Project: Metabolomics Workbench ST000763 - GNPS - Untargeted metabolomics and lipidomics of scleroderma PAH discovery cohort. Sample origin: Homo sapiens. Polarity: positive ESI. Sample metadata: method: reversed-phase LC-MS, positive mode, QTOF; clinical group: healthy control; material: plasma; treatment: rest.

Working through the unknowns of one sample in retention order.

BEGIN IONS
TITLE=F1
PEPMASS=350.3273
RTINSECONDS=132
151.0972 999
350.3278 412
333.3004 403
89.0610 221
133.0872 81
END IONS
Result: Tentatively 2-[2-(2-tridecoxyethoxy)ethoxy]ethanol, CCCCCCCCCCCCCOCCOCCOCCO or a related isomer (C19H40O4, [M+NH4]+). Likely class: Organooxygen compounds.
Candidates for C19H40O4 [M+NH4]+, with the chance of each: 2-[2-(2-tridecoxyethoxy)ethoxy]ethanol, CCCCCCCCCCCCCOCCOCCOCCO: 51%; none of these: 49%
Peaks: 350.3278 = precursor; 333.3004 = C19H41O4+ loss of NH3; 151.0972 = C6H15O4+ loss of C13H29N

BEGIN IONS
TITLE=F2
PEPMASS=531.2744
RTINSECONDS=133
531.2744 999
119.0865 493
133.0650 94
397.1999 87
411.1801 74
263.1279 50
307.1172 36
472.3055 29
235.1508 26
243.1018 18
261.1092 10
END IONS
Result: Tentative composition C33H39O6+. This ion alone may not settle the call.
Peaks: 531.2744 = precursor; 411.1801 = C24H27O6+ loss of C9H12; 397.1999 = C24H29O5+ loss of C9H10O; 307.1172 = C16H19O6+; 263.1279 = C15H19O4+; 133.0650 = C9H9O+; 119.0865 = C9H11+

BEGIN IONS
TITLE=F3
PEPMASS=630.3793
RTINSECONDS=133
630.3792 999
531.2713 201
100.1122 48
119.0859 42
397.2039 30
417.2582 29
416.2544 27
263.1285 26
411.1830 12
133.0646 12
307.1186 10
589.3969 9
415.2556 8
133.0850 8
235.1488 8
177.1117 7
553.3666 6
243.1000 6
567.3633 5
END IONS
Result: By mass alone: 119.0859 C9H11+, 100.1122 C6H14N+.

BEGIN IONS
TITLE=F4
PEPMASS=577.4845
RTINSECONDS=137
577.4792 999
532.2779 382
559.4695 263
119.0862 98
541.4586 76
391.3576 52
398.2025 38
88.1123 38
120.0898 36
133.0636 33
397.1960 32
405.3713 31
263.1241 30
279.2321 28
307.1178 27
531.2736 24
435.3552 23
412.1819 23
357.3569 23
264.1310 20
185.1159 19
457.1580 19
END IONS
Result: By mass alone: 119.0862 C9H11+, 88.1123 C5H14N+.

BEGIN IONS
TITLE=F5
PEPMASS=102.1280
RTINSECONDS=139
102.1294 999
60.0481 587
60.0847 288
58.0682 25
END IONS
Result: Tentative composition C6H16N+.

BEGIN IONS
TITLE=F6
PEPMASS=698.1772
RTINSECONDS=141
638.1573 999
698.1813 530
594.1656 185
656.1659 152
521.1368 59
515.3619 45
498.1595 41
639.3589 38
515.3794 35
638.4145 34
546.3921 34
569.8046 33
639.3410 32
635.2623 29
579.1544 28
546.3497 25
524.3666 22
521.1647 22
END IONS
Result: Formula candidates: C26H36NO21+ (score 0.17, explains 62%). Neutral losses: C2H2O to 656.1659, C2H4O2 to 638.1573.

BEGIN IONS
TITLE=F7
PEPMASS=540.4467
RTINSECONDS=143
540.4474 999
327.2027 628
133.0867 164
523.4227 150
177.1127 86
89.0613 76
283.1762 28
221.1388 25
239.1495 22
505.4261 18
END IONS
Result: Likely formula C28H58O8 ([M+NH4]+, ion C28H62NO8+).
Candidates for C28H58O8 [M+NH4]+, with the chance of each: CCCCCCCCCCCCCCOCCOCCOCCOCCOCCOCCOCCO: 26%; CCCCCCCCCCCCC(C)OCCOCCOCCOCCOCCOCCOCCO (in silico): 6%; none of these: 68%
Peaks: 540.4474 = precursor; 523.4227 = C28H59O8+ loss of NH3; 327.2027 = C14H31O8+; 283.1762 = C12H27O7+

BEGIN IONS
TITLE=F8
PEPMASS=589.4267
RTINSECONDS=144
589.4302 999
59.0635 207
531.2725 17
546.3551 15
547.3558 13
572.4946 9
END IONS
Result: Tentative composition C30H62NaO9+. This ion alone may not settle the call.

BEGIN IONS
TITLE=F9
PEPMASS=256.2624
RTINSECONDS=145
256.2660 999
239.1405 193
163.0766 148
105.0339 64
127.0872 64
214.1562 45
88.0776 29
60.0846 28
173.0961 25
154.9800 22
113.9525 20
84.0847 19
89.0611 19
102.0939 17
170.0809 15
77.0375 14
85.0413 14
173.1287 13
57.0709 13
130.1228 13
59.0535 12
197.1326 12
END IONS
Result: Tentative composition C16H34NO+.

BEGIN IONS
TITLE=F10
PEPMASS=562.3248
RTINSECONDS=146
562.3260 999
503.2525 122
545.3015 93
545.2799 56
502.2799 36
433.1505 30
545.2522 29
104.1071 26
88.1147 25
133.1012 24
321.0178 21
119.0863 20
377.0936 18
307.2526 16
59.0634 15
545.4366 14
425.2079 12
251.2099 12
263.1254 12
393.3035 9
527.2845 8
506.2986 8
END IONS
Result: Neutral losses: NH3 to 545.3015, C3H9N to 503.2525. By mass alone: 133.1012 C10H13+, 119.0863 C9H11+, 104.1071 C5H14NO+. Commonly read as 104.1071 (choline), though other structures fit.

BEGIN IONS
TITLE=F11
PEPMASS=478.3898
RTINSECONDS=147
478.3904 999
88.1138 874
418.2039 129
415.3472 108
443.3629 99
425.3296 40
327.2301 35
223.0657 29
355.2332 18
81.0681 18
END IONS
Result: Composition C29H52NO4+; not identified further. This scan alone may not settle the call.

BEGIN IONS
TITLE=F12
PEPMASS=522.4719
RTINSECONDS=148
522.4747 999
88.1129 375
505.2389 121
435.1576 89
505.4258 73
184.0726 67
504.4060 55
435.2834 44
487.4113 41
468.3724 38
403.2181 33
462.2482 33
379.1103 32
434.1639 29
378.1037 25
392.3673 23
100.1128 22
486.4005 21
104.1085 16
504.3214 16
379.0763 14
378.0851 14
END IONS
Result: Tentative composition C29H64NO6+. This spectrum alone may not be enough to confirm it.

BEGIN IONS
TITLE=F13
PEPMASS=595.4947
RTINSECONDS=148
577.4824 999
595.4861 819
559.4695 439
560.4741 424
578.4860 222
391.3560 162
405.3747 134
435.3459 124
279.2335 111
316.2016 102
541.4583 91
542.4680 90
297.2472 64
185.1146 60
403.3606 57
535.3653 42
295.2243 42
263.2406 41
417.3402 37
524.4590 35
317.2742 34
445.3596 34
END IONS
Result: Likely formula C36H66O6 ([M+H]+, ion C36H67O6+). This scan alone may not settle the call.
Candidates for C36H66O6 [M+H]+, with the chance of each: CCCCCCC(O)CC=CCCCCCCC(C(=O)O)C(=CCC(O)CCCCCC)CCCCCCCC(=O)O: 15%; CCCCCCC(O)CC=CCCCCCCC(C(=O)O)C(=CCCCCCCCCO)CCCCCCCC(=O)O: 6%; none of these: 79%
Peaks: 577.4824 = C36H65O5+ loss of H2O; 435.3459 = C27H47O4+ loss of C9H20O2; 405.3747 = C27H49O2+ loss of C9H18O4; 403.3606 = C27H47O2+ loss of C9H20O4; 391.3560 = C26H47O2+; 279.2335 = C18H31O2+

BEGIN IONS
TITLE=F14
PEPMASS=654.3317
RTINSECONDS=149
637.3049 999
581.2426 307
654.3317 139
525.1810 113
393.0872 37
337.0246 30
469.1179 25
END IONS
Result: Tentatively CC(C)(C)c1ccc(OP2(=O)OCC3(CO2)COP(=O)(Oc2ccc(C(C)(C)C)cc2C(C)(C)C)OC3)c(C(C)(C)C)c1 (C33H50O8P2, [M+NH4]+).
Candidates for C33H50O8P2 [M+NH4]+, with the chance of each: CC(C)(C)c1ccc(OP2(=O)OCC3(CO2)COP(=O)(Oc2ccc(C(C)(C)C)cc2C(C)(C)C)OC3)c(C(C)(C)C)c1: 63%; none of these: 37%
Peaks: 654.3317 = precursor; 637.3049 = C33H51O8P2+ loss of NH3; 581.2426 = C29H43O8P2+ loss of C4H11N; 525.1810 = C25H35O8P2+ loss of C8H19N

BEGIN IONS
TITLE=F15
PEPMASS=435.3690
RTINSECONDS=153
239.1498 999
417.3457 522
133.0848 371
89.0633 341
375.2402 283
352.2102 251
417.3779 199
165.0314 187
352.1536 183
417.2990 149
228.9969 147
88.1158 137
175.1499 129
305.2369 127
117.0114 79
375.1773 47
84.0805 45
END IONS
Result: Tentative composition C24H51O6+. This scan alone may not settle the call.
